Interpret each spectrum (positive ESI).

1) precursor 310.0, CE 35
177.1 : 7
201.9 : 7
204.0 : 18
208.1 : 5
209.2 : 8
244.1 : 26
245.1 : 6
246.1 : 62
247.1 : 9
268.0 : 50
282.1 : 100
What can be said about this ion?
Reads as inorganic or metal-containing ion. This scan alone may not settle the call. Observed at 55.6 min.

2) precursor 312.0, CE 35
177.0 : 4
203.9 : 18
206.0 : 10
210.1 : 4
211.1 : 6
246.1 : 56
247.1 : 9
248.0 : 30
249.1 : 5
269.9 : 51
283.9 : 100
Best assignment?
Reads as inorganic or metal-containing ion. This scan alone may not settle the call. Observed at 55.6 min.

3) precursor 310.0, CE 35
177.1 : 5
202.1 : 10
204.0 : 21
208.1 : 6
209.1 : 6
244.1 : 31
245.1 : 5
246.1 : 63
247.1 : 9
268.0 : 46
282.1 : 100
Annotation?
Reads as inorganic or metal-containing ion. This scan alone may not settle the call. Observed at 55.6 min.

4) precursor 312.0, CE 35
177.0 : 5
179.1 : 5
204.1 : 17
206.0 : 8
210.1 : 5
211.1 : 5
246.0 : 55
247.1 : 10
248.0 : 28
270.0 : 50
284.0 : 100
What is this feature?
Reads as inorganic or metal-containing ion. This scan alone may not settle the call. Observed at 55.6 min.

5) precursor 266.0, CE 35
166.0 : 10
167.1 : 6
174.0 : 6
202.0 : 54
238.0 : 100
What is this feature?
Reads as inorganic or metal-containing ion. This scan alone may not settle the call. Observed at 55.6 min.

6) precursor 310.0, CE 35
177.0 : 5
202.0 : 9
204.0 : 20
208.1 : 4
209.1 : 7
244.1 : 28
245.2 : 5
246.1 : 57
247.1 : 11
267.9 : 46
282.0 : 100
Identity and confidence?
Reads as inorganic or metal-containing ion. This scan alone may not settle the call. Observed at 55.6 min.

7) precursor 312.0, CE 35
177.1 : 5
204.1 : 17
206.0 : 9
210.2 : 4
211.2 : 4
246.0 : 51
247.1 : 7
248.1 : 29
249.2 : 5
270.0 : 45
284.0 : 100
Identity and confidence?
Reads as inorganic or metal-containing ion. This scan alone may not settle the call. Observed at 55.6 min.

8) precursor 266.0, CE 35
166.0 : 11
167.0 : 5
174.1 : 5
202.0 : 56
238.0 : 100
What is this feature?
Reads as inorganic or metal-containing ion. This scan alone may not settle the call. Observed at 55.6 min.

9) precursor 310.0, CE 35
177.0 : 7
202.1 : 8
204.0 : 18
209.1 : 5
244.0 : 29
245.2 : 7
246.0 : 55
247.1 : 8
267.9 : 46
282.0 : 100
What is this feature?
Reads as inorganic or metal-containing ion. This scan alone may not settle the call. Observed at 55.7 min.

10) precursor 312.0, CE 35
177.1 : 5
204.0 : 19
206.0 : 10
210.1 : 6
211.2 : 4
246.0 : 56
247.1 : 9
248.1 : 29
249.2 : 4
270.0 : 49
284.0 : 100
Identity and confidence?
Reads as inorganic or metal-containing ion. This scan alone may not settle the call. Observed at 55.7 min.

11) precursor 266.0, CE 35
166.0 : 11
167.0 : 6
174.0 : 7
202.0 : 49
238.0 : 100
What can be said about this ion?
Reads as inorganic or metal-containing ion. This scan alone may not settle the call. Observed at 55.7 min.

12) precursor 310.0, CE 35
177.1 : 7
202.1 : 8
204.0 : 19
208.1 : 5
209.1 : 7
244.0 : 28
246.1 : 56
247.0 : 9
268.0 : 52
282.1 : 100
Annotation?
Reads as inorganic or metal-containing ion. This scan alone may not settle the call. Observed at 55.7 min.

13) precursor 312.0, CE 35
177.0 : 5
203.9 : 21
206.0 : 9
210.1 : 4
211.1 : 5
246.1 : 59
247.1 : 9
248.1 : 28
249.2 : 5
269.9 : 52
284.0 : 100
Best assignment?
Reads as inorganic or metal-containing ion. This scan alone may not settle the call. Observed at 55.7 min.

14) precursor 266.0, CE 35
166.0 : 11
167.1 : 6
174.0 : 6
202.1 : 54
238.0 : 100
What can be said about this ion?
Reads as inorganic or metal-containing ion. This scan alone may not settle the call. Observed at 55.7 min.

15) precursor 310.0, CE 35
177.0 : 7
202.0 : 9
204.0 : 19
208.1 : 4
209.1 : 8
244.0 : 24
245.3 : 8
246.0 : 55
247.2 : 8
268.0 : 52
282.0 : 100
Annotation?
Reads as inorganic or metal-containing ion. This scan alone may not settle the call. Observed at 55.7 min.

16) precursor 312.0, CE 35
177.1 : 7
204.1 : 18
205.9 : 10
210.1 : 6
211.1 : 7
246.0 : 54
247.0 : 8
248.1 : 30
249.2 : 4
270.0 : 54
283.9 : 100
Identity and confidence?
Reads as inorganic or metal-containing ion. This scan alone may not settle the call. Observed at 55.7 min.

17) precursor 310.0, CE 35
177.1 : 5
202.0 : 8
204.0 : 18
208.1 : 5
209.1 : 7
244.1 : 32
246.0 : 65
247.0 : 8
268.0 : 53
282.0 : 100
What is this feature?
Reads as inorganic or metal-containing ion. This scan alone may not settle the call. Observed at 55.7 min.

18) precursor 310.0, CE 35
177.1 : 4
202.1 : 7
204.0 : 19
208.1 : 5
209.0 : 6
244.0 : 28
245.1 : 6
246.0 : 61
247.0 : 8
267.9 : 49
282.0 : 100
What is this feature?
Reads as inorganic or metal-containing ion. This scan alone may not settle the call. Observed at 55.8 min.

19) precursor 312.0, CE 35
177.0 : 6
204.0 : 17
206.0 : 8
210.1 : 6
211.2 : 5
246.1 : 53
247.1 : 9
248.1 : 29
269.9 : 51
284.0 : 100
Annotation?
Reads as inorganic or metal-containing ion. This scan alone may not settle the call. Observed at 55.8 min.

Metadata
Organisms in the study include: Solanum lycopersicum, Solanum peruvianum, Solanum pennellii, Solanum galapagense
MS platform: LTQ-FT (Thermo Fisher Scientific)
Sample metadata: tissue: fruit; cultivar: LA3858; organism: Solanum peruvianum
Data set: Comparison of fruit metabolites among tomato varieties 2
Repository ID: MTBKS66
